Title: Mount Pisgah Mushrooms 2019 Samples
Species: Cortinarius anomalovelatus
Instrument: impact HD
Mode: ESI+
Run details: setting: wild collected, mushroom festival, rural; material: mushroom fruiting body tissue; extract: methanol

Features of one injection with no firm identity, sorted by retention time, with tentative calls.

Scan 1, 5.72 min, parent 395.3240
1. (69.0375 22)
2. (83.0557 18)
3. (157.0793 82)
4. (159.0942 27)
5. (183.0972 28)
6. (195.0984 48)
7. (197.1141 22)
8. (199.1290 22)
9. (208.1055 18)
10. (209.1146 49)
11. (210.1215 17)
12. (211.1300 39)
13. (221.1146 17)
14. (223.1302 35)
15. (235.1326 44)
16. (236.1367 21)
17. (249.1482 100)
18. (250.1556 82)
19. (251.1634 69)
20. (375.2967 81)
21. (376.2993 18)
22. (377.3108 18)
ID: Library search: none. No confident formula.

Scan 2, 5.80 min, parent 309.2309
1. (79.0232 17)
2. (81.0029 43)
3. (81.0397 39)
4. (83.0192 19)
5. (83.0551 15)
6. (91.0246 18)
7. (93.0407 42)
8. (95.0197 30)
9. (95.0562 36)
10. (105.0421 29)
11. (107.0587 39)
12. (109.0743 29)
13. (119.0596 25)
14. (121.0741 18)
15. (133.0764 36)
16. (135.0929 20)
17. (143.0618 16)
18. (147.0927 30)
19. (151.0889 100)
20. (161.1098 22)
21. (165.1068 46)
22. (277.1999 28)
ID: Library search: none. No confident formula. Small ions: 133.0764 C8H9N2+, 119.0596 C7H7N2+.

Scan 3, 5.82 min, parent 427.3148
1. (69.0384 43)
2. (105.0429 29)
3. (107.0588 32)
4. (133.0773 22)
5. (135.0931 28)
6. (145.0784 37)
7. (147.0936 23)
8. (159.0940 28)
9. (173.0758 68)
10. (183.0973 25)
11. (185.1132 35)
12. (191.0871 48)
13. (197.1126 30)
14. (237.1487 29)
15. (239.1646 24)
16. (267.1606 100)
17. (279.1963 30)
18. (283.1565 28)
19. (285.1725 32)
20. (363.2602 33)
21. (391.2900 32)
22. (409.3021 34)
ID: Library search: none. No confident formula. Mass differences fit H2O to 409.3021.

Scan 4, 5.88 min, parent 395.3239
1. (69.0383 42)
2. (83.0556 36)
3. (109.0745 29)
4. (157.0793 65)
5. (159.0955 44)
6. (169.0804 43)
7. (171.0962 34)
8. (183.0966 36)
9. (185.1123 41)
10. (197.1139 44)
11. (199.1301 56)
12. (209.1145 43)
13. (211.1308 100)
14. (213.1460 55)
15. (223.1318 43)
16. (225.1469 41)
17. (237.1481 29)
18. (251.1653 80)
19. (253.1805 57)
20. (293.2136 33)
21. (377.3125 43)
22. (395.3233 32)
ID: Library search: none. No confident formula. Mass differences fit H2O to 377.3125.

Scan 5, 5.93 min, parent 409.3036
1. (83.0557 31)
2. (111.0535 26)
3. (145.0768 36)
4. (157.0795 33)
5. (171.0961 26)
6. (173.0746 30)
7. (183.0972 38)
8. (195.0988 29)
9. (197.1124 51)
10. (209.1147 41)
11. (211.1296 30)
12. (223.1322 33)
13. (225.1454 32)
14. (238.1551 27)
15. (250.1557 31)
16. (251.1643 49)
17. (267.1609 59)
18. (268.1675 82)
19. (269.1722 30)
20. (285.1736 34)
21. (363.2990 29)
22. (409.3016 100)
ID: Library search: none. No confident formula.

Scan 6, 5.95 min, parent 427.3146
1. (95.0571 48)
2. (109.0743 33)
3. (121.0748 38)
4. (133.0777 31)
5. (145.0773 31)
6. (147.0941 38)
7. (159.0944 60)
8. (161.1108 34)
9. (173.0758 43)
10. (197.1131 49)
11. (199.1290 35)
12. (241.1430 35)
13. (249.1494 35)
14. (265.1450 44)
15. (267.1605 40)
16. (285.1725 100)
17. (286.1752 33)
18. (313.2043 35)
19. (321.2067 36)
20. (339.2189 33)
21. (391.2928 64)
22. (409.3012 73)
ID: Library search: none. No confident formula. Mass differences fit 2 H2O to 391.2928.

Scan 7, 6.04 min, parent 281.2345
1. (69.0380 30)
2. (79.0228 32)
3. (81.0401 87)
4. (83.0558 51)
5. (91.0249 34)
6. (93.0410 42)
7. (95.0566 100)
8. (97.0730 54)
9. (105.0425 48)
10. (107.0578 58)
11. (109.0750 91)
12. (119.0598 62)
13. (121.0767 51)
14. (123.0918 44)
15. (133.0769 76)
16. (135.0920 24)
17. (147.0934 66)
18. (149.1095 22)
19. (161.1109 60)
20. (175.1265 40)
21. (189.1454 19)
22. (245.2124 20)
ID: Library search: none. No confident formula. Mass differences fit 2 H2O to 245.2124. Small ions: 135.0920 C8H11N2+, 123.0918 C7H11N2+.

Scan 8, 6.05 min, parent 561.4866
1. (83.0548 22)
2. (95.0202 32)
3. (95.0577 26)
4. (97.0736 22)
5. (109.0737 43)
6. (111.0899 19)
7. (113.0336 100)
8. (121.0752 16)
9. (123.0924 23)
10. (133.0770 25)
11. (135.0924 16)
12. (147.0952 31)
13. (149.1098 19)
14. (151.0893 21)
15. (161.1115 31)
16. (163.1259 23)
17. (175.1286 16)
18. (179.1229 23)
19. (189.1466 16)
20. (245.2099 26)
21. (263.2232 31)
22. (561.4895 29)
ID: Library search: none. No confident formula. Small ions: 123.0924 C7H11N2+, 121.0752 C7H9N2+.

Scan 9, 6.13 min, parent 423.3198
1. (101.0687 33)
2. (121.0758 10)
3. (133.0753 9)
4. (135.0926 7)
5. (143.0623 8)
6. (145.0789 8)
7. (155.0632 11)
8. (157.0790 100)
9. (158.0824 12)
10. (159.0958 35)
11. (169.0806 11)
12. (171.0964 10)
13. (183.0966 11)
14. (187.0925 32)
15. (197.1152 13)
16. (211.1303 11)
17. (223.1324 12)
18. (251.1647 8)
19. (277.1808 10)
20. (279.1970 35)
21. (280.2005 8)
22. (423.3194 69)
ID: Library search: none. No confident formula. Small ions: 133.0753 C8H9N2+, 121.0758 C7H9N2+.

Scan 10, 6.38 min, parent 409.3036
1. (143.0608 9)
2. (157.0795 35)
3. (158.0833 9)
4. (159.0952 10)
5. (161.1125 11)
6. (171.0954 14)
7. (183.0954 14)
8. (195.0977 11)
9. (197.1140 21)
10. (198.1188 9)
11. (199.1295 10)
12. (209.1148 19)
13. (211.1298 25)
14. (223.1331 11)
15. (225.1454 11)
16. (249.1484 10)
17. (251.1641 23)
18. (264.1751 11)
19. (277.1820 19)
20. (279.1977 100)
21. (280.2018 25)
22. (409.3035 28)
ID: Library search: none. No confident formula. Small ions: 143.0608 C9H7N2+.

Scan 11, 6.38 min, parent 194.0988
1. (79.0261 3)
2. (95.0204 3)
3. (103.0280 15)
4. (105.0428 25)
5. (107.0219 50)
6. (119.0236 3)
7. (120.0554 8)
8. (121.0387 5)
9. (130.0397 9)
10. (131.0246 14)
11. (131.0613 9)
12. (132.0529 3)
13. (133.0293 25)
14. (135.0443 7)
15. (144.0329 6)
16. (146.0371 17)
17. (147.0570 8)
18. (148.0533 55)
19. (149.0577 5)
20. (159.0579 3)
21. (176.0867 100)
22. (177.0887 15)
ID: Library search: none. No confident formula. Mass differences fit H2O to 176.0867.

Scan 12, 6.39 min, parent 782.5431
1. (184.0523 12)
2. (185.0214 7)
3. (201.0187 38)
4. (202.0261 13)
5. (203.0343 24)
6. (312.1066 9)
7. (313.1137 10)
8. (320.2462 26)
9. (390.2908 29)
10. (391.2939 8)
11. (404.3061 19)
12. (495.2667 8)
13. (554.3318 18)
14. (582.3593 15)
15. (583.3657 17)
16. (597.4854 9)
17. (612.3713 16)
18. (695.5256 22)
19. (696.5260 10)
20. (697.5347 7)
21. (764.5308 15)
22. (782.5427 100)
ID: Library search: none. No confident formula. Mass differences fit H2O to 764.5308.

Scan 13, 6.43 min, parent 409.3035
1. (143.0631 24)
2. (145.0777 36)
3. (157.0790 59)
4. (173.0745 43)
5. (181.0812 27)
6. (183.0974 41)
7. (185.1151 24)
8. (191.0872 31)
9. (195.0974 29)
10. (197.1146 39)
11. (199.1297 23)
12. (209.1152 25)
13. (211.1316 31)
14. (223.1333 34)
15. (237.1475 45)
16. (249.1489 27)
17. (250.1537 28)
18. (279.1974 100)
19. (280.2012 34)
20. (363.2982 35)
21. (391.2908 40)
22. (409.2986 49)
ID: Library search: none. No confident formula. Mass differences fit H2O to 391.2908, CH2O2 to 363.2982.

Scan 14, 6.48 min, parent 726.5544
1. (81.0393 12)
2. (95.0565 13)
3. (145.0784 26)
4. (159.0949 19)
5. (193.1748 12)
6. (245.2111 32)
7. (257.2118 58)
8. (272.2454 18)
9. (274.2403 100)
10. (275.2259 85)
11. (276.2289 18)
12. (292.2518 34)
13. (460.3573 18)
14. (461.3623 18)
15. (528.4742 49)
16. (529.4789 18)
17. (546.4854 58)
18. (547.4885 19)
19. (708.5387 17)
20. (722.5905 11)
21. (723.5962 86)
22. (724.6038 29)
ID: Ion formula probably C41H76NO9+.

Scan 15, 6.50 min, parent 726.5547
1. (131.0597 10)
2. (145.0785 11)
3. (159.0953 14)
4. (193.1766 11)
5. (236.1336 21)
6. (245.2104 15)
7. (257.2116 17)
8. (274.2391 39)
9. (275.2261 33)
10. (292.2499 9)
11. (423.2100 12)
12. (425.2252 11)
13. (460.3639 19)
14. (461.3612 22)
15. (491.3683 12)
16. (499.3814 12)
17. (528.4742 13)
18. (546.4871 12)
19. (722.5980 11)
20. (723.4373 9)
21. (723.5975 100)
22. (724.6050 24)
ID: Ion formula probably C41H76NO9+. Some main peaks are unassigned, so the spectrum may be mixed.

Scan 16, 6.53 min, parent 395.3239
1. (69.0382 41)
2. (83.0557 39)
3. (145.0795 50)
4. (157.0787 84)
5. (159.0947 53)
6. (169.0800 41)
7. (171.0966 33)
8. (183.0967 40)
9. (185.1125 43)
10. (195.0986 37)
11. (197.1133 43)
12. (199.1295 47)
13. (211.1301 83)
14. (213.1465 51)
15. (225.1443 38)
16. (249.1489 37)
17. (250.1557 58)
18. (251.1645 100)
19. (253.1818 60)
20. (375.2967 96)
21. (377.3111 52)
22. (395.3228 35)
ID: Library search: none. No confident formula. Mass differences fit H2O to 377.3111.

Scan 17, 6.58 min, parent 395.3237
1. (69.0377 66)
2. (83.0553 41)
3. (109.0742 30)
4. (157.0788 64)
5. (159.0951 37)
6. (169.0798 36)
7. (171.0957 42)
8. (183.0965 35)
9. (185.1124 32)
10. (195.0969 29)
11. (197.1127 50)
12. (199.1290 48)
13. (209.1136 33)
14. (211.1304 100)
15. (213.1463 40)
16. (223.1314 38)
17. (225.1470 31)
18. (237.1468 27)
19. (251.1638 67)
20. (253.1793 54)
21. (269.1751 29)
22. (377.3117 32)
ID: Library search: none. No confident formula. Mass differences fit H2O to 377.3117.

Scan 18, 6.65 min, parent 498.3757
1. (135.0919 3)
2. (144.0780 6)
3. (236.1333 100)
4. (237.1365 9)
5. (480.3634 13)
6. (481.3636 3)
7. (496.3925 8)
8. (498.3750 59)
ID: Ion formula probably C35H48NO+. Possibly formed in the source. Some main peaks are unassigned, so the spectrum may be mixed.

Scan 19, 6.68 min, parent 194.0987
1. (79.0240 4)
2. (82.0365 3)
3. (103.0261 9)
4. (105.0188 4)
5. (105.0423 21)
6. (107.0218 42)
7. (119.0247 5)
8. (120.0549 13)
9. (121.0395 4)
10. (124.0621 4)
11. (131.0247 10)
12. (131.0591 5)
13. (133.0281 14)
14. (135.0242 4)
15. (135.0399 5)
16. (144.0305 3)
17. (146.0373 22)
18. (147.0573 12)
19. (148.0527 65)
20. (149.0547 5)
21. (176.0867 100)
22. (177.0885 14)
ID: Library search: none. No confident formula. Mass differences fit H2O to 176.0867.

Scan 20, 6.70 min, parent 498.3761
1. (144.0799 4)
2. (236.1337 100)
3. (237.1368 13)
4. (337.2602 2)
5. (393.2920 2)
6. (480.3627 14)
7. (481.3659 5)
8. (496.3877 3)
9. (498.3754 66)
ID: Ion formula probably C35H48NO+. Possibly formed in the source. Some main peaks are unassigned, so the spectrum may be mixed.

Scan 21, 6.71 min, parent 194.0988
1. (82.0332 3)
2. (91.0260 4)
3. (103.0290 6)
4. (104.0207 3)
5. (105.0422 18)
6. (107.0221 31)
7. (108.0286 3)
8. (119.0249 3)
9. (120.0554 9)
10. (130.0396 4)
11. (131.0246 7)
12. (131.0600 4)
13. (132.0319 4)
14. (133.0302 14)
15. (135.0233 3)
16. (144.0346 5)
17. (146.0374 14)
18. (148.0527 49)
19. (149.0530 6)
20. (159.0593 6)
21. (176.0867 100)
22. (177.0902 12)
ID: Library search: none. No confident formula. Mass differences fit H2O to 176.0867.

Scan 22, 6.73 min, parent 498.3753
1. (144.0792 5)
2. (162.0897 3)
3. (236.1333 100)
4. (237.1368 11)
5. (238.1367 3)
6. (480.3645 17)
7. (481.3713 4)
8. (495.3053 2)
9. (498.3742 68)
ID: Ion formula probably C35H48NO+. Possibly formed in the source. Some main peaks are unassigned, so the spectrum may be mixed.
